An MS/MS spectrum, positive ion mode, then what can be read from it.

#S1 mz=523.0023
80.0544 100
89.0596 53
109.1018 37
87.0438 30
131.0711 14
Fragments with one fitting formula: 109.1018 C8H13+, 89.0596 C4H9O2+, 87.0438 C4H7O2+. No confident formula. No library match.
